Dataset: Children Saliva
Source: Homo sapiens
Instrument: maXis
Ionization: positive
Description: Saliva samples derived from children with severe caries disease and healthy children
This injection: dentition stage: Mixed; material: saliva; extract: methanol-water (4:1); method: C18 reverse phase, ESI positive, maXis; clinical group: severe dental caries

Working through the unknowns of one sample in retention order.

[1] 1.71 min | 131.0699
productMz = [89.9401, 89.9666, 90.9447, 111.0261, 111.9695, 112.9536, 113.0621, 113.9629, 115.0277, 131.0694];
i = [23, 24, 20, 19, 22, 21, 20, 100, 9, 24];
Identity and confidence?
Ion formula probably C6H11O3+. Much of the strong signal is not assigned to this ion.

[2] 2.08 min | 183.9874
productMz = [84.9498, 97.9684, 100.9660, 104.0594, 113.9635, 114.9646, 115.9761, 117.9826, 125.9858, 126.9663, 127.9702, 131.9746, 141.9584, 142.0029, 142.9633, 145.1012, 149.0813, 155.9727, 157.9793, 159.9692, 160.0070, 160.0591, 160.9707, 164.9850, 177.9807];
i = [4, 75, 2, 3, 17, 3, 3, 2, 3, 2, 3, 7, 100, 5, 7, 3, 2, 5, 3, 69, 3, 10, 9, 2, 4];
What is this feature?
Reads as inorganic or metal-containing ion. Confidence 0.80.

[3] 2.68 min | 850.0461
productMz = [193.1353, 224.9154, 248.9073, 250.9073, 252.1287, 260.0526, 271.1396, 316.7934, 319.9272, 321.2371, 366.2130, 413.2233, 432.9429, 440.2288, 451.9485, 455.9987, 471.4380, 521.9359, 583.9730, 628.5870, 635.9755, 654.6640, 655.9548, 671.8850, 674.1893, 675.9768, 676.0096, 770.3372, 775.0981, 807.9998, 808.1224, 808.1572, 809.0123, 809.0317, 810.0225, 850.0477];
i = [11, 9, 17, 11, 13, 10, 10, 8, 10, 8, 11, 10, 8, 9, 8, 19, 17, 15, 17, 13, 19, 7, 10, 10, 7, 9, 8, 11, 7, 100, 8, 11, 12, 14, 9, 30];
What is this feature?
Mass differences fit C3H6 to 807.9998. No confident formula. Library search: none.

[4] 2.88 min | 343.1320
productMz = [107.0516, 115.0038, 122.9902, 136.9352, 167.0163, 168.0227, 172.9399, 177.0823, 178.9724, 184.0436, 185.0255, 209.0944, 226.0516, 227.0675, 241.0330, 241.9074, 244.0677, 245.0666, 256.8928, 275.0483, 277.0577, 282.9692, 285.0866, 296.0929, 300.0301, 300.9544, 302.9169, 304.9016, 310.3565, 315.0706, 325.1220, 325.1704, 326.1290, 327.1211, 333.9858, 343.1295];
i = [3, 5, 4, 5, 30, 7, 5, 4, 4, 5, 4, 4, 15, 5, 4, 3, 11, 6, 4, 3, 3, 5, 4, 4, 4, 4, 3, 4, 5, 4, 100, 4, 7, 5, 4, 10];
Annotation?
Mass differences fit H2O to 325.1220. Formula candidates: C15H23N2O5S+ (62% of fragment height). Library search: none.

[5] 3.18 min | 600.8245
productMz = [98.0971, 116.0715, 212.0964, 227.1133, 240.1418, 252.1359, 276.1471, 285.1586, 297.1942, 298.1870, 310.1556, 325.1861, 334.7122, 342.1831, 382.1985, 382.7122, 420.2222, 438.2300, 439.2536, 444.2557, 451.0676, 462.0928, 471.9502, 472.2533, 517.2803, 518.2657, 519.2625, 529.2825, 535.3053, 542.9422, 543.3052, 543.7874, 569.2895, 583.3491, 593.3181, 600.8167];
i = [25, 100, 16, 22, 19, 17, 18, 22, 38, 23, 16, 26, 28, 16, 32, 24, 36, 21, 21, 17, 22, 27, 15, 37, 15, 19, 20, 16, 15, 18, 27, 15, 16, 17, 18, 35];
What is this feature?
By mass alone: 116.0715 C5H10NO2+, 98.0971 C6H12N+. No confident formula. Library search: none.

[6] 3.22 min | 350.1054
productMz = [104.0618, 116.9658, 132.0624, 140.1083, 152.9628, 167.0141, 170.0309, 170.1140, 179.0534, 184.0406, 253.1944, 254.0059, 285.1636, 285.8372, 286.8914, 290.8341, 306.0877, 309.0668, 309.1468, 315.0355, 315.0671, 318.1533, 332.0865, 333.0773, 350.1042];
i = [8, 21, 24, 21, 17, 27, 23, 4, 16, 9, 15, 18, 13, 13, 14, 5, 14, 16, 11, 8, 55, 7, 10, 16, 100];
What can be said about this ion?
Mass differences fit NH3 to 333.0773, H2O + NH3 to 315.0671. No confident formula. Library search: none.

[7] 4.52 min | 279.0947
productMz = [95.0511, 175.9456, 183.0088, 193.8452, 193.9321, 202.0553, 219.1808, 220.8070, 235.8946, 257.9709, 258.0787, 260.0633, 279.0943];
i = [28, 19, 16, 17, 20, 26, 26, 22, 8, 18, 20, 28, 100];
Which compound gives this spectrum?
Ion formula probably C18H16OP+. This scan alone may not settle the call. Much of the strong signal is not assigned to this ion.

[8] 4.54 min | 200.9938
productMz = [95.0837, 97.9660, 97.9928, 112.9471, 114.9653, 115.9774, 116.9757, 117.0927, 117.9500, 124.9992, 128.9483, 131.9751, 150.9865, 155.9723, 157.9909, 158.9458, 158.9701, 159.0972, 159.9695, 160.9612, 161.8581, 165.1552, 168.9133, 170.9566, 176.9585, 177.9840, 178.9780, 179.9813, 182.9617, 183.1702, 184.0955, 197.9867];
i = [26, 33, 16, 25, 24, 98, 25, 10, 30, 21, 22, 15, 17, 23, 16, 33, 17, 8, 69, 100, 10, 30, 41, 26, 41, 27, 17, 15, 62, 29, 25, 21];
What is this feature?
Mass differences fit C3H6 to 158.9458, CH3NO to 155.9723. No confident formula. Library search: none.

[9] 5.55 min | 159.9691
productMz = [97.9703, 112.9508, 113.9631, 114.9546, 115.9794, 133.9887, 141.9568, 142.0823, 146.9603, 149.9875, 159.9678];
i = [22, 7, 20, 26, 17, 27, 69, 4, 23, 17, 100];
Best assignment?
Mass differences fit CO2 to 115.9794, CH2O2 to 113.9631. No confident formula. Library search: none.

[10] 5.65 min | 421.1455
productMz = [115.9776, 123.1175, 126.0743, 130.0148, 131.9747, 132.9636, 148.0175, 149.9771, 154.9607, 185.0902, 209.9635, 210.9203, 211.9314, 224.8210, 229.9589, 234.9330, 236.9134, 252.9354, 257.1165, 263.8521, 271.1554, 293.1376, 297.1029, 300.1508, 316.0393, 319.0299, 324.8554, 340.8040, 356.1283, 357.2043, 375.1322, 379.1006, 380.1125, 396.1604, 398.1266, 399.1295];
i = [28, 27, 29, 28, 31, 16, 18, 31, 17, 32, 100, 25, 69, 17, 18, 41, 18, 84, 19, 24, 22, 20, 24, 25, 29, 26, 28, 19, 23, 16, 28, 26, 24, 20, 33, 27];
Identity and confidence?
By mass alone: 123.1175 C9H15+. No confident formula. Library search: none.

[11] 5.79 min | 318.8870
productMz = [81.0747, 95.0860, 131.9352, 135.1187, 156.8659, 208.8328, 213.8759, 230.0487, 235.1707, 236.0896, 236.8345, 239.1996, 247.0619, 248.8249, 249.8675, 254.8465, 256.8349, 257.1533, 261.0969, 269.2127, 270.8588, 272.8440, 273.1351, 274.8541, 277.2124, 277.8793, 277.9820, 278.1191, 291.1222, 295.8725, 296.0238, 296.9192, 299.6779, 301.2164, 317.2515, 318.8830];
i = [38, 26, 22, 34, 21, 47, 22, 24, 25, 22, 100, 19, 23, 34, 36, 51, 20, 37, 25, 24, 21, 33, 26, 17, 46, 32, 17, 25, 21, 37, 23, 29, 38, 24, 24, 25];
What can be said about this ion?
Mass differences fit C2H6O to 272.8440. By mass alone: 95.0860 C7H11+. No confident formula. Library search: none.

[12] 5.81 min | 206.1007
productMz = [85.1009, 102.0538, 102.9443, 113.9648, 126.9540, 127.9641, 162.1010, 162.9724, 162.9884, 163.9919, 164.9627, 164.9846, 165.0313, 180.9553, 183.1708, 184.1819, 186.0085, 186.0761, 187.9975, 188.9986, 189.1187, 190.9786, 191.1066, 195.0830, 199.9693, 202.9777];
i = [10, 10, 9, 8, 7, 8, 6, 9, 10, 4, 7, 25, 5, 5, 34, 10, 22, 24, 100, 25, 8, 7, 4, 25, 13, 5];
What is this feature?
By mass alone: 102.0538 C4H8NO2+. No confident formula. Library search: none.

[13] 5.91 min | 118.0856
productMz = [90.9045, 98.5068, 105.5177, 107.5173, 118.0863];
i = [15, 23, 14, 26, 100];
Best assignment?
Ion formula probably C5H12NO2+. This scan alone may not settle the call.

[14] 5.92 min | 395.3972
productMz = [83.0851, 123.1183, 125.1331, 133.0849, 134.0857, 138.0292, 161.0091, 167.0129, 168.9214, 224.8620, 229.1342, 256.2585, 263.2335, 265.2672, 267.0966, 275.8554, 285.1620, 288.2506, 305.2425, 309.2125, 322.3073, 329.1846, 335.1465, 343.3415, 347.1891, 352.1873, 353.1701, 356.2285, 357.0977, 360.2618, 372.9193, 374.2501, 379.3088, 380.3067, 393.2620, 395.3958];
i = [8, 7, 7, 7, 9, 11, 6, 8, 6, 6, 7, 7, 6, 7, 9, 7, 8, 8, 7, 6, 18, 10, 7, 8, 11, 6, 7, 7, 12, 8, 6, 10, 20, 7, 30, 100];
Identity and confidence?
By mass alone: 138.0292 C5H4N3O2+, 125.1331 C9H17+, 83.0851 C6H11+. No confident formula. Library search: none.

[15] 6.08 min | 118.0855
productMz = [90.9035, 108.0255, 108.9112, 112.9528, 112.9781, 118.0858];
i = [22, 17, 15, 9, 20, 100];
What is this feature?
Ion formula probably C5H12NO2+. This scan alone may not settle the call.

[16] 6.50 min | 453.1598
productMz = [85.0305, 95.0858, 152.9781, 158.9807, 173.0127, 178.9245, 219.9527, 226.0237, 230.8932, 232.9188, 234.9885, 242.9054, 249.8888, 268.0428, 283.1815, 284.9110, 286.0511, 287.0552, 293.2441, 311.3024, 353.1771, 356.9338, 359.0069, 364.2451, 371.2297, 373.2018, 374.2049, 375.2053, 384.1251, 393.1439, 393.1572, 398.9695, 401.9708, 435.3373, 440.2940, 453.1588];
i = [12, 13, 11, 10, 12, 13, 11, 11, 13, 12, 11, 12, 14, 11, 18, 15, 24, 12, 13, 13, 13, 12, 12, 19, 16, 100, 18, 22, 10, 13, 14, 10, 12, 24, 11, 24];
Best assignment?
Mass differences fit SO3 to 373.2018. By mass alone: 95.0858 C7H11+. No confident formula. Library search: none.
